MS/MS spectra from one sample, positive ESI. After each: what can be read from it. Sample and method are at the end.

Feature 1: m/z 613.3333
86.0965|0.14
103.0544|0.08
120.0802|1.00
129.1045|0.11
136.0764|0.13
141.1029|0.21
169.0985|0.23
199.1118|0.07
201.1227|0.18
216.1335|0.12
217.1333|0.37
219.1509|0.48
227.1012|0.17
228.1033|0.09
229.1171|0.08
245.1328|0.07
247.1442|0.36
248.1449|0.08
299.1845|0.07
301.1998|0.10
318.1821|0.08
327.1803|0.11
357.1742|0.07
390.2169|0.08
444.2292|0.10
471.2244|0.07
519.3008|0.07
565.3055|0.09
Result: Low-mass fragments fit 141.1029 C7H13N2O+, 136.0764 C8H10NO+, 120.0802 C8H10N+, 103.0544 C8H7+, 86.0965 C5H12N+. Formula: undetermined. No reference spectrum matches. It comes off at 2.7 min.

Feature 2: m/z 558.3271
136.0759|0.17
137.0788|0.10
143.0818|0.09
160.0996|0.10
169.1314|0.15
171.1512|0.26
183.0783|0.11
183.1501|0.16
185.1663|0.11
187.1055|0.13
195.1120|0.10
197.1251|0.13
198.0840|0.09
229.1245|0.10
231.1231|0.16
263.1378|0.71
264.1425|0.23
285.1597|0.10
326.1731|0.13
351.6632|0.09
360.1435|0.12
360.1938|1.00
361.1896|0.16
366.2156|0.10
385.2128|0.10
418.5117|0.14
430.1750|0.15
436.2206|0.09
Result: Ion C29H44N5O6+, likely [M+H]+ of C29H43N5O6; structure open. This scan alone may not settle the call. It comes off at 2.7 min.
Assigned peaks: 136.0759 = C8H10NO+; 143.0818 = C6H11N2O2+; 160.0996 = C10H12N2+•; 183.0783 = C11H9N3+•; 183.1501 = C10H19N2O+; 195.1120 = C10H15N2O2+; 197.1251 = C5H17N4O4+; 285.1597 = C17H21N2O2+; 360.1435 = C19H22NO6+; 361.1896 = C20H27NO5+•; 385.2128 = C22H29N2O4+; 436.2206 = C20H30N5O6+
Structure candidates for C29H43N5O6 [M+H]+, most likely first: CC(C)C(N)C(=O)NC(C(=O)N1CCCC1C(=O)N1CCCC1C(=O)NC(Cc1ccccc1)C(=O)O)C(C)C: 0.36; something else: 0.64

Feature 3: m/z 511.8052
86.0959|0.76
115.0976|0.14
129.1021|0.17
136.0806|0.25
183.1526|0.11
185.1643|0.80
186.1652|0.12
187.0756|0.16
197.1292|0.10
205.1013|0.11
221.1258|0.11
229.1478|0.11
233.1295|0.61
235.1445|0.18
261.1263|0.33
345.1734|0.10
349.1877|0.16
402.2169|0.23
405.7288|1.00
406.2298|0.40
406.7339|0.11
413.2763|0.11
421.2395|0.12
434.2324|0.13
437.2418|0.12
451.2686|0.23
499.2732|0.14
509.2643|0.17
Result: Low-mass fragments fit 115.0976 C4H11N4+, 86.0959 C5H12N+. Formula: undetermined. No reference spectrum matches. It comes off at 2.8 min.

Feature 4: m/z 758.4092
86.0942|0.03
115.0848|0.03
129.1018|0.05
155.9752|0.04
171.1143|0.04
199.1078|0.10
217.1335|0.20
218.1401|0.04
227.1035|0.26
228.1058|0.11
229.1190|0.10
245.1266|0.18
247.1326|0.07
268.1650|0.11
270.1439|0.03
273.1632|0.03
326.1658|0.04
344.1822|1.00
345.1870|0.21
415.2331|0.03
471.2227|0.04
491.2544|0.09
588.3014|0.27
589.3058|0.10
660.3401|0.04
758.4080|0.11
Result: Ion C37H56N7O10+, likely [M+H]+ of C37H55N7O10; structure open. Likely class: Carboxylic acids and derivatives. It comes off at 2.8 min.
Assigned peaks: 129.1018 = C6H13N2O+; 199.1078 = C9H15N2O3+; 217.1335 = C13H17N2O+; 218.1401 = C11H16N5+; 247.1326 = C15H19O3+; 268.1650 = C13H22N3O3+; 491.2544 = C29H35N2O5+; 758.4080 = precursor
Structure candidates for C37H55N7O10 [M+H]+, most likely first: CC(NC(=O)C(N)C(C)C)C(=O)N1CCCC1C(=O)NC(Cc1ccccc1)C(=O)N1CCCC1C(=O)NC(CCC(=O)O)C(=O)NC(C(=O)O)C(C)C (in silico): 0.22; something else: 0.78

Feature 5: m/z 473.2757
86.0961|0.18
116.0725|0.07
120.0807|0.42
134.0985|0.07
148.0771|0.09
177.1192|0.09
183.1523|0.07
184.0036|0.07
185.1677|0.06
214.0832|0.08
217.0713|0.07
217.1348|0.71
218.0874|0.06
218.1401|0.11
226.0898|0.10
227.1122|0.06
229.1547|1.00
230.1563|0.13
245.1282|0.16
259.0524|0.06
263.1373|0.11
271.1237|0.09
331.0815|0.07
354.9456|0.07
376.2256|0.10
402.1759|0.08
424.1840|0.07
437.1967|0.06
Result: Ion C25H37N4O5+, likely [M+H]+ of C25H36N4O5; structure open. It comes off at 2.8 min.
Assigned peaks: 86.0961 = C5H12N+; 120.0807 = C8H10N+; 214.0832 = C8H12N3O4+; 217.0713 = C10H9N4O2+; 217.1348 = C13H17N2O+; 229.1547 = C11H21N2O3+; 245.1282 = C14H17N2O2+

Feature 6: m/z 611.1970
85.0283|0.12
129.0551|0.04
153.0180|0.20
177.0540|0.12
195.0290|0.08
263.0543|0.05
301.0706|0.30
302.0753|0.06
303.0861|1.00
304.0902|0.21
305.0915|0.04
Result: Tentatively Hesperidin, COc1ccc(C2CC(=O)c3c(O)cc(OC4OC(COC5OC(C)C(O)C(O)C5O)C(O)C(O)C4O)cc3O2)cc1O or a related isomer (C28H34O15, [M+H]+). Likely class: Flavonoids. It comes off at 2.8 min.
Assigned peaks: 85.0283 = C4H5O2+; 153.0180 = C7H5O4+; 177.0540 = C10H9O3+; 195.0290 = C9H7O5+; 263.0543 = C13H11O6+; 301.0706 = C16H13O6+; 303.0861 = C16H15O6+
Structure candidates for C28H34O15 [M+H]+, most likely first: Hesperidin, COc1ccc(C2CC(=O)c3c(O)cc(OC4OC(COC5OC(C)C(O)C(O)C5O)C(O)C(O)C4O)cc3O2)cc1O: 0.52; Neohesperidin, COc1ccc(C2CC(=O)c3c(O)cc(OC4OC(CO)C(O)C(O)C4OC4OC(C)C(O)C(O)C4O)cc3O2)cc1O: 0.15; something else: 0.33

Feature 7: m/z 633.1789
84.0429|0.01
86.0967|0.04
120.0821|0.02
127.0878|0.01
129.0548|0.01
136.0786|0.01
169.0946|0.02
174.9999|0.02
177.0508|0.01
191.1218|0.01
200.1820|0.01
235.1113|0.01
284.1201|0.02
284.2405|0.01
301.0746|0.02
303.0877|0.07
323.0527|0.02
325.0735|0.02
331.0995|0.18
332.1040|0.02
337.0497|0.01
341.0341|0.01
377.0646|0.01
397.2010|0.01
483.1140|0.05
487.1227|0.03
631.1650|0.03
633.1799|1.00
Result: Losses from the precursor: C6H10O4 to 487.1227. Low-mass fragments fit 129.0548 C6H9O3+, 86.0967 C5H12N+. Formula: undetermined. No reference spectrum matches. It comes off at 2.8 min.

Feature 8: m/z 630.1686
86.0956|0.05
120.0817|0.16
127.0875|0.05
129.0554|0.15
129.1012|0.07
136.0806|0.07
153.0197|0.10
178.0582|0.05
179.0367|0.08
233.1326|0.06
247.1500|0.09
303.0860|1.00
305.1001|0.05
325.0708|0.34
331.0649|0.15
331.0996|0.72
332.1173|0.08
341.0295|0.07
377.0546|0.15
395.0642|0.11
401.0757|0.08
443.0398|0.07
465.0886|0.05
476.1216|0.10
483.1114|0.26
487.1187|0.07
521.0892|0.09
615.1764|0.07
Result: Low-mass fragments fit 129.0554 C6H9O3+, 127.0875 C6H11N2O+, 120.0817 C8H10N+, 86.0956 C5H12N+. Formula: undetermined. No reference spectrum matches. It comes off at 2.9 min.

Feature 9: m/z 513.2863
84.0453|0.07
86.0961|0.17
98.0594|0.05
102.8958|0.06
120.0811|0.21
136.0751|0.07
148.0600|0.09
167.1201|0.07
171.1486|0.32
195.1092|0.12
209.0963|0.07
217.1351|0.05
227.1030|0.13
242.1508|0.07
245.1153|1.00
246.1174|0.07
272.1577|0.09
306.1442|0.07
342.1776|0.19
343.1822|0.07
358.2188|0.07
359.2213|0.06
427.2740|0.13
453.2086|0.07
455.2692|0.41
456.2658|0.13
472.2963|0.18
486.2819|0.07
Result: Low-mass fragments fit 120.0811 C8H10N+, 86.0961 C5H12N+, 84.0453 C4H6NO+. Formula: undetermined. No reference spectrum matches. It comes off at 2.9 min.

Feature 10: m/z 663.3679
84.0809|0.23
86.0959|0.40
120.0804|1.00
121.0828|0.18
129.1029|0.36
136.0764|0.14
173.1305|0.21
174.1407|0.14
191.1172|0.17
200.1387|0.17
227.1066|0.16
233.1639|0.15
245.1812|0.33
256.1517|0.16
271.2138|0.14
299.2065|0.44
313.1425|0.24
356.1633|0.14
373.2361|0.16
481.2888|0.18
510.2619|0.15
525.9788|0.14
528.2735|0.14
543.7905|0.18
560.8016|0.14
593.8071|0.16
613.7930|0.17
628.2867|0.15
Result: Low-mass fragments fit 136.0764 C8H10NO+, 129.1029 C6H13N2O+, 120.0804 C8H10N+, 86.0959 C5H12N+, 84.0809 C5H10N+. Formula: undetermined. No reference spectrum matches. It comes off at 3.0 min.

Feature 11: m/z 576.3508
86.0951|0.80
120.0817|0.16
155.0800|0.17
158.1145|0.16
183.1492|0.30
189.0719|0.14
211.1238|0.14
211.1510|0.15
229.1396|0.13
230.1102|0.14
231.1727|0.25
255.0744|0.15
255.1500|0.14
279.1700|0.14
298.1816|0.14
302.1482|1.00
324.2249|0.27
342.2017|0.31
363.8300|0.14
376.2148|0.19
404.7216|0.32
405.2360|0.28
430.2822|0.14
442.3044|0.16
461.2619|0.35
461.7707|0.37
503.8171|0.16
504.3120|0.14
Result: Low-mass fragments fit 120.0817 C8H10N+. Formula: undetermined. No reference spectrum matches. It comes off at 3.0 min.

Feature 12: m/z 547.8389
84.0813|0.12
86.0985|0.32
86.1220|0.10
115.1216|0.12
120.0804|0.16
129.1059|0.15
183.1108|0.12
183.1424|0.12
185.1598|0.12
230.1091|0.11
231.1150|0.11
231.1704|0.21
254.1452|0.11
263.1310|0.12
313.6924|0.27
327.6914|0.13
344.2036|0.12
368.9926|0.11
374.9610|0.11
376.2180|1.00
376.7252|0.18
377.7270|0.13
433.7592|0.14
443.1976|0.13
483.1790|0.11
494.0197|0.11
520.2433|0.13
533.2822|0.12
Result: Low-mass fragments fit 120.0804 C8H10N+, 84.0813 C5H10N+. Formula: undetermined. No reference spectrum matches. It comes off at 3.0 min.

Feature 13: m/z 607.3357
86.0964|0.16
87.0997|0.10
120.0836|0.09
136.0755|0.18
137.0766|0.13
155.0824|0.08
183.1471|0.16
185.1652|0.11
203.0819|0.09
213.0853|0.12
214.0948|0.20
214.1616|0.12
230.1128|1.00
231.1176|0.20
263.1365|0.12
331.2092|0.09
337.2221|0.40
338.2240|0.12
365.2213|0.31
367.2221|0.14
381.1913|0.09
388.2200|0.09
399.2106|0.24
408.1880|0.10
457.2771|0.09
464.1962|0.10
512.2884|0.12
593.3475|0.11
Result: Low-mass fragments fit 86.0964 C5H12N+. Formula: undetermined. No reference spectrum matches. It comes off at 3.1 min.

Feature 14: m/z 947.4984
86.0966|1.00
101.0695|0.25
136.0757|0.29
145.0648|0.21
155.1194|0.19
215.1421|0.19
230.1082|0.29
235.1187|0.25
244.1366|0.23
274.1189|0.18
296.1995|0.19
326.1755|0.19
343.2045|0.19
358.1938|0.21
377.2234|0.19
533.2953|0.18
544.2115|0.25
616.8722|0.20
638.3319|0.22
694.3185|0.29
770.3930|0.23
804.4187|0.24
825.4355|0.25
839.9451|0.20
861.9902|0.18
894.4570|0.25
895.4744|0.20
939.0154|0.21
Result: Low-mass fragments fit 86.0966 C5H12N+. Formula: undetermined. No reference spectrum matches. It comes off at 3.1 min.

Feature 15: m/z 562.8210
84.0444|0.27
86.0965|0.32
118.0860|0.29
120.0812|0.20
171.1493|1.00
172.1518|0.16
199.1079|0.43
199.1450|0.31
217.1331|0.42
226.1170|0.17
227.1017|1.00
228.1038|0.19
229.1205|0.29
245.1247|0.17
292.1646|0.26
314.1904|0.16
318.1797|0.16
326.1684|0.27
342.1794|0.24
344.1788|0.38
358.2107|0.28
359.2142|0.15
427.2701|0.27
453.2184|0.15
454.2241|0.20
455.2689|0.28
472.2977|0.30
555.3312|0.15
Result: Low-mass fragments fit 120.0812 C8H10N+, 118.0860 C5H12NO2+, 86.0965 C5H12N+, 84.0444 C4H6NO+. Formula: undetermined. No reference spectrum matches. It comes off at 3.1 min.

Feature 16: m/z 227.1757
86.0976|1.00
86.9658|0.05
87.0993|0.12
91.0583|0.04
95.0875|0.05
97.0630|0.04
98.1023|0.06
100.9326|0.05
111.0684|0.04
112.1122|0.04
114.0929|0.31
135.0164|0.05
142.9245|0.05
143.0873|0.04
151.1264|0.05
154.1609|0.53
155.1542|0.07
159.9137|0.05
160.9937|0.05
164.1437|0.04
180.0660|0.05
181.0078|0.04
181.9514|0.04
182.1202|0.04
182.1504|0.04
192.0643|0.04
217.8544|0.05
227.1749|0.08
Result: Composition C12H23N2O2+; not identified further. This scan alone may not settle the call. It comes off at 3.2 min.

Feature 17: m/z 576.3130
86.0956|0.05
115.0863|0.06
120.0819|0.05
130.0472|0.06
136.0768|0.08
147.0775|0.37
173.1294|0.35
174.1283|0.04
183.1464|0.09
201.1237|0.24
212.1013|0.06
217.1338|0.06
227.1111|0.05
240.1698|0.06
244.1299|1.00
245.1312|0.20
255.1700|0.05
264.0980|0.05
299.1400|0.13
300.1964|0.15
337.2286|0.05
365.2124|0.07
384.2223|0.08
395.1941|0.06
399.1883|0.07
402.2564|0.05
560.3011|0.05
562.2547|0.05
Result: Low-mass fragments fit 115.0863 C5H11N2O+, 86.0956 C5H12N+. Formula: undetermined. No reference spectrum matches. It comes off at 3.2 min.

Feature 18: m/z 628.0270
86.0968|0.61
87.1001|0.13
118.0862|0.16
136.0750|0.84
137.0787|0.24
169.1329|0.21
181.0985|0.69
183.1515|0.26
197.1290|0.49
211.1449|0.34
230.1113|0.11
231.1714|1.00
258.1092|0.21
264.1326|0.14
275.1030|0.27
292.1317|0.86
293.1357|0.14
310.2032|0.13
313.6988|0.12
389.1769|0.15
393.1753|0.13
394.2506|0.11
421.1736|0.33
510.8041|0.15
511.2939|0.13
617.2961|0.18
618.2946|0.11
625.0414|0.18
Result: Low-mass fragments fit 118.0862 C5H12NO2+, 86.0968 C5H12N+. Formula: undetermined. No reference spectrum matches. It comes off at 3.3 min.

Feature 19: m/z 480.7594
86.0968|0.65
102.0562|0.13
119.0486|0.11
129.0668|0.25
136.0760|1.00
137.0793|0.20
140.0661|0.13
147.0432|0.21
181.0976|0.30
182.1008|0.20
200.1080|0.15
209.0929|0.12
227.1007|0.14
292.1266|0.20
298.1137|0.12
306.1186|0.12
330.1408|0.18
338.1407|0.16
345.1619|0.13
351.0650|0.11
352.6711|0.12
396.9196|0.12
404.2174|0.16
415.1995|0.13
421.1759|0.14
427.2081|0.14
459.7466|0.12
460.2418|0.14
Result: Low-mass fragments fit 136.0760 C8H10NO+, 86.0968 C5H12N+. Formula: undetermined. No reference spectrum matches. It comes off at 3.4 min.

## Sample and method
Species: Cutibacterium acnes
Mass spectrometer: maXis
Study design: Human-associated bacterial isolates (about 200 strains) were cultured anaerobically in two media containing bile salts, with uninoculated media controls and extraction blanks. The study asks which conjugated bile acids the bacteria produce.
Material: bacterial culture
Method: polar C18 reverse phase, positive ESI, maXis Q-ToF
Extract: methanol
Strain: Propionibacterium acnes HL002PA2
Time: 72 h anaerobic incubation
Medium: fecal culture medium with bile salts
Project: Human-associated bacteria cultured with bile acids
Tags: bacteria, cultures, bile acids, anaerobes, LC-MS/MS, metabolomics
